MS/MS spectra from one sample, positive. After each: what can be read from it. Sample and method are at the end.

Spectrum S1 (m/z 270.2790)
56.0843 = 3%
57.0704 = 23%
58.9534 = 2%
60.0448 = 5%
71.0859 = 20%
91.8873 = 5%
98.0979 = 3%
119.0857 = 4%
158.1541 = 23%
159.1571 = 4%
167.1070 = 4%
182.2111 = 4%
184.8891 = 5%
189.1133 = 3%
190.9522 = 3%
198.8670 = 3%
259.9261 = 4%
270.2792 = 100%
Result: Likely formula C17H35NO ([M+H]+, ion C17H36NO+). This scan alone may not settle the call. (p = 0.91). Observed at 6.6 min.
Peak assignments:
- 270.2792: C17H36NO+ precursor
- 158.1541: C9H20NO+
- 71.0859: C5H11+
- 60.0448: C2H6NO+
- 57.0704: C4H9+
Possible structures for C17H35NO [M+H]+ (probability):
- N-octylnonanamide, CCCCCCCCNC(=O)CCCCCCCC, p=0.12
- N,N-bis(2-ethylhexyl)formamide, CCCCC(CC)CN(C=O)CC(CC)CCCC, p=0.11
- N,N-dioctylformamide, CCCCCCCCN(C=O)CCCCCCCC, p=0.04
- 7-methyl-N-octyloctanamide, CCCCCCCCNC(=O)CCCCCC(C)C, p=0.03
- none of these, p=0.70

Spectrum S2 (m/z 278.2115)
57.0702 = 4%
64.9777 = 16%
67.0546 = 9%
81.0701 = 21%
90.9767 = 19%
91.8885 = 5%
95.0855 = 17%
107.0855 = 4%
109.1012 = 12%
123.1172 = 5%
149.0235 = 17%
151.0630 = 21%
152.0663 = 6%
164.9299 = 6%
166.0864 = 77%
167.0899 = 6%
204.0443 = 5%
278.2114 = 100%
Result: [M+H]+ of C17H27NO2; best candidate, uncertain: 2-Ethylhexyl 4-(dimethylamino)benzoate, CCCCC(CC)COC(=O)c1ccc(N(C)C)cc1. (p = 0.58). Observed at 6.6 min.
Peak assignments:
- 278.2114: C17H28NO2+ precursor
- 166.0864: C9H12NO2+
- 151.0630: C8H9NO2+•
- 123.1172: C9H15+
- 109.1012: C8H13+
- 107.0855: C8H11+
- 95.0855: C7H11+
- 81.0701: C6H9+
- 67.0546: C5H7+
- 57.0702: C4H9+
Possible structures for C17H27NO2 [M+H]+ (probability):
- 2-Ethylhexyl 4-(dimethylamino)benzoate, CCCCC(CC)COC(=O)c1ccc(N(C)C)cc1, p=0.58
- 4-(2-ethylhexyl)-4-azatricyclo[5.2.1.02,6]decane-3,5-dione, CCCCC(CC)CN1C(=O)C2C3CCC(C3)C2C1=O, p=0.04
- 4-octyl-4-azatricyclo[5.2.1.02,6]decane-3,5-dione, CCCCCCCCN1C(=O)C2C3CCC(C3)C2C1=O, p=0.03
- none of these, p=0.35

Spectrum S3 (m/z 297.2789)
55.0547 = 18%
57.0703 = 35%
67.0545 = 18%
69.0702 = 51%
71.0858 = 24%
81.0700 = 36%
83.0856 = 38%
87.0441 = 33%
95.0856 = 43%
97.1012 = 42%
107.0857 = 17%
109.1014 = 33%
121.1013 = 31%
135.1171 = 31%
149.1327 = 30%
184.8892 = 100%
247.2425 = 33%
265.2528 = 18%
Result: Composition C19H37O2+; not identified further. Likely class: Fatty Acyls. (p = 0.99). Observed at 6.7 min.
Peak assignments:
- 265.2528: C18H33O+
- 247.2425: C18H31+
- 149.1327: C11H17+
- 135.1171: C10H15+
- 121.1013: C9H13+
- 109.1014: C8H13+
- 107.0857: C8H11+
- 97.1012: C7H13+
- 95.0856: C7H11+
- 87.0441: C4H7O2+
- 83.0856: C6H11+
- 81.0700: C6H9+
- 71.0858: C5H11+
- 69.0702: C5H9+
- 67.0545: C5H7+
- 57.0703: C4H9+
- 55.0547: C4H7+

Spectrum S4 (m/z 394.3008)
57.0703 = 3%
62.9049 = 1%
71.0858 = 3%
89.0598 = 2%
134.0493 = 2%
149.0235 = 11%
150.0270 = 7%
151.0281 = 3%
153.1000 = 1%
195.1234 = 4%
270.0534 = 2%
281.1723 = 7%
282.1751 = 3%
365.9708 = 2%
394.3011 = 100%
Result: Best ion formula, uncertain: C22H42NaO4+. What was isolated is the M+1 isotope of that ion. Observed at 7.5 min.

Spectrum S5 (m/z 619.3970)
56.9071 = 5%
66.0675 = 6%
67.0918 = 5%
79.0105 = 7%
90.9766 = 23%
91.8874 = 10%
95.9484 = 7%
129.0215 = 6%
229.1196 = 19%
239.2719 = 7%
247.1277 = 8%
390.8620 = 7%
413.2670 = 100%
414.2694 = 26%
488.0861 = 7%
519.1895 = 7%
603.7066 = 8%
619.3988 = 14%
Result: Likely formula C37H56O6 ([M+Na]+, ion C37H56NaO6+). This ion alone may not settle the call. (p = 0.82). Observed at 6.7 min.
Peak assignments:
- 619.3988: C37H56NaO6+ precursor
- 413.2670: C24H38NaO4+
- 229.1196: C13H18NaO2+

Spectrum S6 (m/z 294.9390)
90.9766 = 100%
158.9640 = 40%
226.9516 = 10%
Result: Reads as inorganic or metal-containing ion. (p = 0.80). Observed at 7.3 min.

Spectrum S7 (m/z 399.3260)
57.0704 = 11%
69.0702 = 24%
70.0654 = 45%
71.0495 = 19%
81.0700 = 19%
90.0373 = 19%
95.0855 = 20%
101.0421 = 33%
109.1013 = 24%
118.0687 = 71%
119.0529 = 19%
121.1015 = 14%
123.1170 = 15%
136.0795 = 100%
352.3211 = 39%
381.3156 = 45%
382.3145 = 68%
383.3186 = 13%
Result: Neutral losses: H2O to 381.3156. Fragments with one fitting formula: 123.1170 C9H15+, 121.1015 C9H13+, 109.1013 C8H13+, 95.0855 C7H11+, 81.0700 C6H9+, 71.0495 C4H7O+, 70.0654 C4H8N+, 69.0702 C5H9+, 57.0704 C4H9+. Possible markers: 70.0654 (proline immonium). Observed at 6.7 min.

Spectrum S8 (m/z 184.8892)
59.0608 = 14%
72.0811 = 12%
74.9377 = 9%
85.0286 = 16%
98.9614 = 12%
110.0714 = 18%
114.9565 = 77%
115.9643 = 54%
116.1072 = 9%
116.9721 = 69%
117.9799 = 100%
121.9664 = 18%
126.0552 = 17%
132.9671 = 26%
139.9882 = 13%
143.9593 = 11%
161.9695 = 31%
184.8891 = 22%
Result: Reads as inorganic or metal-containing ion. (p = 0.80). Observed at 7.0 min.

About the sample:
Organism: Homo sapiens
Acquired on: Q Exactive
Study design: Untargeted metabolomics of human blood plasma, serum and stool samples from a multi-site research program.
Dataset: U19 BEAM-Wake Forest Metabolomic Samples
